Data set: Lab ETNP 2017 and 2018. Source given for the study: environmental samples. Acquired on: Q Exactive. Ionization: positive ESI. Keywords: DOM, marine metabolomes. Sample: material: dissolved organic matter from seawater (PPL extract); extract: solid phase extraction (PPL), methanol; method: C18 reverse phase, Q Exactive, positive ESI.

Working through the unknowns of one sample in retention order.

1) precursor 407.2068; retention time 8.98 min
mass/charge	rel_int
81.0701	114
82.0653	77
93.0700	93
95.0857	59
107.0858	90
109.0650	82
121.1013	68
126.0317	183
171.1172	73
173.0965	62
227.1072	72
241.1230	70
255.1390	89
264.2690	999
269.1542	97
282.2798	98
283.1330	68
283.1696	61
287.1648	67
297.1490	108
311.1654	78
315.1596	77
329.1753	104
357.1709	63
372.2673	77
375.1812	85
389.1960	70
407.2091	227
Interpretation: Ion C22H31O7+, likely [M+H]+ of C22H30O7; structure open.

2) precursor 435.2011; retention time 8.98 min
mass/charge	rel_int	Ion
105.0700	80	C8H9+
107.0855	75	C8H11+
109.0651	71	C7H9O+
119.0859	78	C9H11+
121.1014	93	C9H13+
123.0804	99	C8H11O+
133.1012	79	C10H13+
145.1013	97	C11H13+
157.1015	90	C12H13+
159.0812	69	C11H11O+
159.1172	86	C12H15+
171.1170	81	C13H15+
187.1120	79	C13H15O+
217.1233	74	C14H17O2+
237.1278	92	C17H17O+
239.0007	111
255.1383	80	C17H19O2+
264.0075	74
283.1342	98	C18H19O3+
297.1489	103	C19H21O3+
297.1857	78	C20H25O2+
325.1428	74	C20H21O4+
325.1809	78	C21H25O3+
357.1703	80	C21H25O5+ (C2H6O3 lost)
357.2071	70	C22H29O4+ (CH2O4 lost)
403.1750	113	C22H27O7+ (CH4O lost)
417.1897	83
435.2005	999	C23H31O8+ (precursor)
Interpretation: Ion formula probably C23H31O8+. Confidence 0.72.

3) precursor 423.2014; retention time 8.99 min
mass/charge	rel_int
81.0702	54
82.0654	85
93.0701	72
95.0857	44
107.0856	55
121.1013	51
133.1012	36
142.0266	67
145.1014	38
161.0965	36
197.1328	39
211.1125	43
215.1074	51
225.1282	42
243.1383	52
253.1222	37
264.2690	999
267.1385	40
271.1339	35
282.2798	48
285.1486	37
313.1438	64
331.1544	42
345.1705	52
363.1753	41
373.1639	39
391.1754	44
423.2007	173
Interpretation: Composition C22H31O8+; not identified further. A better scan would help confirm this. Much of the strong signal is not assigned to this ion.

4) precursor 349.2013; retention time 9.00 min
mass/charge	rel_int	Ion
107.0858	310	C8H11+
119.0856	309	C9H11+
121.1015	357	C9H13+
135.0811	283	C9H11O+
157.1015	334	C12H13+
171.1171	303	C13H15+
175.1119	282	C12H15O+
183.1169	313	C14H15+
187.1119	362	C13H15O+
197.1329	285	C15H17+
211.1130	280
211.1478	314	C16H19+
215.1071	350	C14H15O2+
229.1230	417	C15H17O2+
243.1385	424	C16H19O2+
257.1187	278
257.1540	537	C17H21O2+ (C3H8O3 lost)
271.1333	437	C17H19O3+ (C3H10O2 lost)
271.1681	513
285.1855	318	C19H25O2+ (CH2O2 + H2O lost)
289.1441	388	C17H21O4+ (C3H8O lost)
299.1644	353	C19H23O3+ (CH6O2 lost)
303.1959	328	C19H27O3+ (CH2O2 lost)
313.1804	353	C20H25O3+ (2 H2O lost)
317.1387	334
317.1755	467	C19H25O4+ (CH4O lost)
331.1906	539	C20H27O4+ (H2O lost)
349.2018	999	C20H29O5+ (precursor)
Interpretation: Ion C20H29O5+, likely [M+H]+ of C20H28O5; structure open. Confidence 0.83.

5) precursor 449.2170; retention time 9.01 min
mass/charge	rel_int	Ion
81.0702	99	C6H9+
83.0495	109	C5H7O+
95.0857	109	C7H11+
105.0702	159	C8H9+
107.0858	118	C8H11+
109.0648	127	C7H9O+
109.1014	128	C8H13+
119.0856	175	C9H11+
121.0649	116	C8H9O+
123.0805	108	C8H11O+
133.1016	134	C10H13+
135.0810	122	C9H11O+
159.1172	96	C12H15+
161.0967	99	C11H13O+
163.0755	96	C10H11O2+
173.0968	112	C12H13O+
175.1121	105	C12H15O+
209.1326	102	C16H17+
227.1081	98
229.1230	98	C15H17O2+
251.1437	106	C18H19O+
283.1342	96	C18H19O3+
293.1534	93
311.1642	142	C20H23O3+
325.1802	97	C21H25O3+
357.1712	100	C21H25O5+ (C3H8O3 lost)
371.1872	160	C22H27O5+ (C2H6O3 lost)
449.2179	999	C24H33O8+ (precursor)
Interpretation: Ion formula probably C24H33O8+. Confidence 0.81.

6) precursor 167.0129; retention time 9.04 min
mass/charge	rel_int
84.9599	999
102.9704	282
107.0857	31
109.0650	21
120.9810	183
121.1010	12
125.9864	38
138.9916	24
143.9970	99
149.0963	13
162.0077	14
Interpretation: Likely inorganic or metal-containing ion. Confidence 0.80.

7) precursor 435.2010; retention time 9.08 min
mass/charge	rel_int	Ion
85.0650	71	C5H9O+
95.0494	80	C6H7O+
95.0858	69	C7H11+
105.0700	95	C8H9+
107.0857	99	C8H11+
109.0651	85	C7H9O+
119.0856	70	C9H11+
123.0806	78	C8H11O+
133.1014	70	C10H13+
135.0806	85	C9H11O+
145.1013	95	C11H13+
149.0963	67	C10H13O+
151.0757	70	C9H11O2+
157.1011	104	C12H13+
159.1174	86	C12H15+
171.1170	76	C13H15+
173.0966	103	C12H13O+
185.1326	69	C14H17+
215.1067	67	C14H15O2+
255.1386	72	C17H19O2+
269.1543	69	C18H21O2+
283.1337	74	C18H19O3+
283.1701	69	C19H23O2+
297.1491	78	C19H21O3+
343.1533	80	C20H23O5+ (C3H8O3 lost)
357.1693	74	C21H25O5+ (C2H6O3 lost)
403.1740	104
435.1996	999	C23H31O8+ (precursor)
Interpretation: Ion formula probably C23H31O8+. Confidence 0.54.

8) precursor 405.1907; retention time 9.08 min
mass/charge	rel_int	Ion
83.0494	72	C5H7O+
107.0856	98	C8H11+
109.0651	73	C7H9O+
133.1014	80	C10H13+
145.1015	78	C11H13+
157.1017	78	C12H13+
161.0962	81	C11H13O+
171.1171	89	C13H15+
211.1125	81	C15H15O+
225.1277	76	C16H17O+
253.1228	77	C17H17O2+
267.1387	82	C18H19O2+
271.1333	71	C17H19O3+
281.1540	85	C19H21O2+
285.1492	77	C18H21O3+
299.1640	88	C19H23O3+
309.1483	68	C20H21O3+ (C2H8O4 lost)
313.1442	99	C19H21O4+ (C3H8O3 lost)
327.1591	101	C20H23O4+ (C2H6O3 lost)
327.1912	109
345.1697	93	C20H25O5+ (C2H4O2 lost)
355.1916	96
359.1852	67	C21H27O5+ (CH2O2 lost)
373.1629	134
373.2025	70
387.1793	80	C22H27O6+ (H2O lost)
387.2180	74
405.1894	999	C22H29O7+ (precursor)
Interpretation: Composition C22H29O7+; not identified further. Confidence 1.00.
